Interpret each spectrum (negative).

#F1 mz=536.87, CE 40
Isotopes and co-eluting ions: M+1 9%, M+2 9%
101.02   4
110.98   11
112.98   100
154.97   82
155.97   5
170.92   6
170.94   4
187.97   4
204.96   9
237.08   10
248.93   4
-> Likely inorganic or metal-containing ion. A better scan would help confirm this. It comes off at 1.2 min.

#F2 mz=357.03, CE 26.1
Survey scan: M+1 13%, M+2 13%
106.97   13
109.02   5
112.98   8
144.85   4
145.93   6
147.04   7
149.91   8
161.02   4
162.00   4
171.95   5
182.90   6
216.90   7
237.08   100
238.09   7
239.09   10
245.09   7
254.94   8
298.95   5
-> The ion is C10H6N8NaO6-. Another ion of the same compound would help confirm this. It comes off at 1.5 min.

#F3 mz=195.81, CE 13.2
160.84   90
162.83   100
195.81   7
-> Likely inorganic or metal-containing ion. A better scan would help confirm this. It comes off at 2.0 min.

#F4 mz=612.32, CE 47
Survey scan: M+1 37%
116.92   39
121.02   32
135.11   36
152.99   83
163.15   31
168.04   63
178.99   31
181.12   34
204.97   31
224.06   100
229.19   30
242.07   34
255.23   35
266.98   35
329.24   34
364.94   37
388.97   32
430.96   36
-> Ion formula probably C29H52NNaO9P-. Another ion of the same compound would help confirm this. It comes off at 9.1 min.

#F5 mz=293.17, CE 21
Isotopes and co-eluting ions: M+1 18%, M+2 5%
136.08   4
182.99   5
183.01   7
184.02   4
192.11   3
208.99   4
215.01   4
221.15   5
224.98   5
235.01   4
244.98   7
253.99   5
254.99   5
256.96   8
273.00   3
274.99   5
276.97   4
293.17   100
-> Ion formula probably C17H25O4-. A better scan would help confirm this. It comes off at 9.2 min.

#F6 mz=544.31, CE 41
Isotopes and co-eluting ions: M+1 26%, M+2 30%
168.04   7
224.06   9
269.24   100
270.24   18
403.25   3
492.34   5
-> Ion formula probably C25H52ClNO7P-. Another ion of the same compound would help confirm this. It comes off at 9.5 min.

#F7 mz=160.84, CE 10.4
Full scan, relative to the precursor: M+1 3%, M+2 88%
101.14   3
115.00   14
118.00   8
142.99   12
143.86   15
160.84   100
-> Likely inorganic or metal-containing ion. A better scan would help confirm this. It comes off at 10.0 min.

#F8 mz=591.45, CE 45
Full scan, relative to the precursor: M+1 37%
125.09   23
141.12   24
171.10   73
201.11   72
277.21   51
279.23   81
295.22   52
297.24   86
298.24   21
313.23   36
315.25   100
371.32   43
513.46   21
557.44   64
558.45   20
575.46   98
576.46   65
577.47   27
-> Ion formula probably C36H61O6-. The selected precursor is its M+2 isotope peak. It comes off at 10.2 min.

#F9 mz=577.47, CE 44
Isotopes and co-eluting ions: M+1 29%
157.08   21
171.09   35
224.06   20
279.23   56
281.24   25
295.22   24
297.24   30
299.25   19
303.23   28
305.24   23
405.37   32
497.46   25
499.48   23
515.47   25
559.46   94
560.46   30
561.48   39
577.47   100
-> The ion is C36H63O5-. The selected precursor is its M+2 isotope peak. It comes off at 10.5 min.

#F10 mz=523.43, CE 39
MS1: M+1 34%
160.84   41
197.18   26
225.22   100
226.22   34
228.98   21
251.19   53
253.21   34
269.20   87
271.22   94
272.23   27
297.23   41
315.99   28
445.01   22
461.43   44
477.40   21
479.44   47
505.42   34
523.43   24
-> Ion formula probably C32H57O5-. The selected precursor is its M+2 isotope peak. It comes off at 10.5 min.

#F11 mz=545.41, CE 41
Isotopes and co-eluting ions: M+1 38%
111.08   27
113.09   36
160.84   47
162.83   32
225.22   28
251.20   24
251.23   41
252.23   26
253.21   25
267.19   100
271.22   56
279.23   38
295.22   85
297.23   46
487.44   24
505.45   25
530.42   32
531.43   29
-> Ion formula probably C32H58NaO5-. Another ion of the same compound would help confirm this. It comes off at 10.6 min.

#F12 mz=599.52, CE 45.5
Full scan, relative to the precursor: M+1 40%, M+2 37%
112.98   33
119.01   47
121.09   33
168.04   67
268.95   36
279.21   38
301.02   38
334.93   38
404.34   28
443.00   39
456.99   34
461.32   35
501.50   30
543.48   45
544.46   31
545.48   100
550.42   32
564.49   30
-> Ion formula probably C36H71O6-. A better scan would help confirm this. It comes off at 10.9 min.

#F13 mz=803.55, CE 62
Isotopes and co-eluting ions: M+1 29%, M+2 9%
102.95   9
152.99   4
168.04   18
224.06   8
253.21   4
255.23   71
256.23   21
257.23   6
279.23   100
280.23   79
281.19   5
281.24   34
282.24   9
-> Ion formula probably C43H81NO10P-. The selected precursor is its M+1 isotope peak. It comes off at 11.0 min.

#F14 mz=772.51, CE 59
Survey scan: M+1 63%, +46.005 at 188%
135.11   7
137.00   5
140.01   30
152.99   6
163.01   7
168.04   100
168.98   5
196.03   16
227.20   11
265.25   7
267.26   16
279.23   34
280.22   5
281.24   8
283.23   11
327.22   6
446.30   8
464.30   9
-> Likely the lipid PE O-38:5 (C43H78NO7P, [M+Na-2H]-). Another ion of the same compound would help confirm this. It comes off at 11.0 min.

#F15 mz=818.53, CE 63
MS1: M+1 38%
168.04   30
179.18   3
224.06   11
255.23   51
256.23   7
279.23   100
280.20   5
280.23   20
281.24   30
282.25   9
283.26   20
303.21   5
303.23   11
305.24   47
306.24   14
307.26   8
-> Ion formula probably C44H78NNaO9P-. Another ion of the same compound would help confirm this. It comes off at 11.2 min.

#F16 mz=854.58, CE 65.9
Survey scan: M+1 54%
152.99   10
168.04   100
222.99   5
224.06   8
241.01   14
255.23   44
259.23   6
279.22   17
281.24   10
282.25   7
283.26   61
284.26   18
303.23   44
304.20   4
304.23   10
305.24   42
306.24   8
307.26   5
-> Ion formula probably C47H85NO10P-. A better scan would help confirm this. It comes off at 11.4 min.

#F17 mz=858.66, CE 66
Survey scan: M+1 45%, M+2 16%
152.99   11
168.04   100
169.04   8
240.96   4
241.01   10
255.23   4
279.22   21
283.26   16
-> Ion formula probably C48H92NO11-. The call may need more than this one scan. It comes off at 11.8 min.

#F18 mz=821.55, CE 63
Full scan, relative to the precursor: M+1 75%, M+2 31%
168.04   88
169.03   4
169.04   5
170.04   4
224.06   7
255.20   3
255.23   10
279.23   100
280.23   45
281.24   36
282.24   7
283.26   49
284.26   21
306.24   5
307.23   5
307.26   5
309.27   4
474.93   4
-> Ion formula probably C43H82O12P-. The call may need more than this one scan. It comes off at 15.8 min.

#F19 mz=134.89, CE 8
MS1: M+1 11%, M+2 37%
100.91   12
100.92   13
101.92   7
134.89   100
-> Likely inorganic or metal-containing ion. A better scan would help confirm this. It comes off at 16.9 min.

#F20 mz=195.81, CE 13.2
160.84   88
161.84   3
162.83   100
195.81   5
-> Likely inorganic or metal-containing ion. A better scan would help confirm this. It comes off at 17.5 min.

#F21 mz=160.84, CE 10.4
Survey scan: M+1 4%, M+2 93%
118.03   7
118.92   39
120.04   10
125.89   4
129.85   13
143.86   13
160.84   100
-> Likely inorganic or metal-containing ion. A better scan would help confirm this. It comes off at 17.5 min.

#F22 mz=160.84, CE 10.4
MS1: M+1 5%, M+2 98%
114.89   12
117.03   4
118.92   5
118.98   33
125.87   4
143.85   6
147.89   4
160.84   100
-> Likely inorganic or metal-containing ion. A better scan would help confirm this. It comes off at 19.3 min.

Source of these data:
Source: Homo sapiens
Instrument: Agilent 6550 QTOF
Study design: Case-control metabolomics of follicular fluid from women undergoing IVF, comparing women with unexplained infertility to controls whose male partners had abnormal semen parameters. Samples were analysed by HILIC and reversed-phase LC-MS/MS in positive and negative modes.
Sample metadata: material: follicular fluid; method: RPLC negative mode; fertility status: Control; sample source: Follicular fluid
Data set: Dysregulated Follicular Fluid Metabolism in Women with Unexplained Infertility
